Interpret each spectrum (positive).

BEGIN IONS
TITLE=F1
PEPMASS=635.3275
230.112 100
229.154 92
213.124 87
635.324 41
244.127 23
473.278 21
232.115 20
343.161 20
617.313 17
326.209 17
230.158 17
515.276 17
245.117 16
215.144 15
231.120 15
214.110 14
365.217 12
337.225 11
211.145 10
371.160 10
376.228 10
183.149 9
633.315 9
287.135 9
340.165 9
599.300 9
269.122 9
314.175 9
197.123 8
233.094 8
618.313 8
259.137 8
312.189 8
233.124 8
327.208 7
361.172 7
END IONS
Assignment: Losses from the precursor: H2O to 617.313, C6H10O5 to 473.278. Candidate ion formulas, none certain: C31H47N4O10+ (score 0.15, explains 96%). RT = 3.5 min

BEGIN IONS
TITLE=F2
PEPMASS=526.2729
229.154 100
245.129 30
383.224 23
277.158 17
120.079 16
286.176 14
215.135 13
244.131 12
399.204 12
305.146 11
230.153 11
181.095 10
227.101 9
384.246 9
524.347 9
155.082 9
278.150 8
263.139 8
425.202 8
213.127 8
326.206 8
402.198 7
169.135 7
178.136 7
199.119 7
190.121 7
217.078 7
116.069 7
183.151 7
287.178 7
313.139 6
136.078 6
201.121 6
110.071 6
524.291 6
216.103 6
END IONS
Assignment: Low-mass fragments fit 169.135 C9H17N2O+, 116.069 C5H10NO2+. RT = 3.7 min

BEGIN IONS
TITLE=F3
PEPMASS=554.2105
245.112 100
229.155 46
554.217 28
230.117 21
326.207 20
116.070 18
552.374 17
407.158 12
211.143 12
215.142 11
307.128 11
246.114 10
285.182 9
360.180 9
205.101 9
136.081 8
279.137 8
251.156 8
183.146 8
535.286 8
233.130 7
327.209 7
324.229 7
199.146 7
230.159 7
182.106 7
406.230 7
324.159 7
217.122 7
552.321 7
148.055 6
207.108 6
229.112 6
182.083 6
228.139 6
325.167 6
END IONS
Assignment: Low-mass fragments fit 116.070 C5H10NO2+. RT = 3.7 min

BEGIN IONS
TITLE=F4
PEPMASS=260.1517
113.060 100 C6H9O2+
219.109 17
243.087 15
190.068 13
179.114 13
114.050 11
98.060 11 C5H8NO+
243.116 10
258.253 10
225.222 10
240.268 9
207.055 8
END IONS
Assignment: Best ion formula, uncertain: C12H22NO5+. A better scan would help confirm this. RT = 4.6 min.
Ranked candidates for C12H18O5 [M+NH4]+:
C=C(C)C(=O)OCCOCCOC(=O)C(=C)C: 29%
not listed: 71%

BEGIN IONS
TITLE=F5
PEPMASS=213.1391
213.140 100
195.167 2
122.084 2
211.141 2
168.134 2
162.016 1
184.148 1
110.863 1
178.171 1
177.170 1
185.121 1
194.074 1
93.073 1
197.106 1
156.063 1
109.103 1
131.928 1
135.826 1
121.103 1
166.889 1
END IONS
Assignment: Best ion formula, uncertain: C14H17N2+. A better scan would help confirm this. RT = 4.7 min

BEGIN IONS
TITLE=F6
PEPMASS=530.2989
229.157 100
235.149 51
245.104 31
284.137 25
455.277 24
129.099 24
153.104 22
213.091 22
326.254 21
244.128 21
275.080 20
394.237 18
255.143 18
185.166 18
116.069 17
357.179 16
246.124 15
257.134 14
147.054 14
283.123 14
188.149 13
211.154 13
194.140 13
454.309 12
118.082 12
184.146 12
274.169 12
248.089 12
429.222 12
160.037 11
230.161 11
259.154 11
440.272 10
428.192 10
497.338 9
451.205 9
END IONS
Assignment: Low-mass fragments fit 153.104 C8H13N2O+, 116.069 C5H10NO2+. RT = 4.7 min

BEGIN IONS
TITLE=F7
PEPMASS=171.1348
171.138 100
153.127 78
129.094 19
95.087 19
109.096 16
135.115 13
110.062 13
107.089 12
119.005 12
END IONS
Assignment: No annotation. RT = 5.1 min

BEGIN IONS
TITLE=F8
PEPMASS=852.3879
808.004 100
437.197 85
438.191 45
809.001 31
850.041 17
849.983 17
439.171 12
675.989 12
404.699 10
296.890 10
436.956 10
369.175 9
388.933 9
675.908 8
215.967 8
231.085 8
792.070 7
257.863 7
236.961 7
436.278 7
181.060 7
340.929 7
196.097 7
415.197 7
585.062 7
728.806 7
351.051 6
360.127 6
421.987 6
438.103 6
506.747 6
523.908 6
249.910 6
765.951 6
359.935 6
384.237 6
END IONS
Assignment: Best ion formula, uncertain: C48H60NaO12+. The selected precursor is its M+1 isotope peak. RT = 5.2 min

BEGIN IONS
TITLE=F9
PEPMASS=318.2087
166.086 100 C9H12NO2+
120.080 26 C8H10N+
318.204 24 C19H28NO3+ (precursor)
167.084 16 C13H11+
121.085 12
301.182 7 C19H25O3+
153.124 7
219.105 7
272.201 6 C18H26NO+
299.252 5
300.178 5
307.006 5
290.115 5
213.166 5 C16H21+
298.124 5
300.244 5
256.188 3
END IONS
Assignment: Best ion formula, uncertain: C19H28NO3+. RT = 5.4 min

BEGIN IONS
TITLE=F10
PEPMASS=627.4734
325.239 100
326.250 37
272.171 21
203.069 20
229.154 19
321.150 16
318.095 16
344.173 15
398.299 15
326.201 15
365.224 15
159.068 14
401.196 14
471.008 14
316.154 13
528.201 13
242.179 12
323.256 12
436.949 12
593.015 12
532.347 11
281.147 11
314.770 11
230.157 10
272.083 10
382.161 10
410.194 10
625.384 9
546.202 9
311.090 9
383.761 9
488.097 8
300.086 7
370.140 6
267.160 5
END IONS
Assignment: Best ion formula, uncertain: C34H68NaO8+. This ion alone may not settle the call. RT = 6.6 min

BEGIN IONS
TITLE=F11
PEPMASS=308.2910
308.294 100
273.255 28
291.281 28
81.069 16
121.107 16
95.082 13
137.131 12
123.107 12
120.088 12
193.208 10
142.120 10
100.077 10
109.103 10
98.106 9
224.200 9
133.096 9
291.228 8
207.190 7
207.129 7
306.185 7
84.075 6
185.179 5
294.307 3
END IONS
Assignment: Best ion formula, uncertain: C20H38NO+. A better scan would help confirm this. RT = 7.4 min

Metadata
Organism: Staphylococcus capitis
Acquired on: maXis
Extract: methanol
Material: bacterial culture supernatant extract
Setting: healthy human skin isolate
Medium: Tryptic Soy Broth
Study: Staphylococcus healthy skin isolates
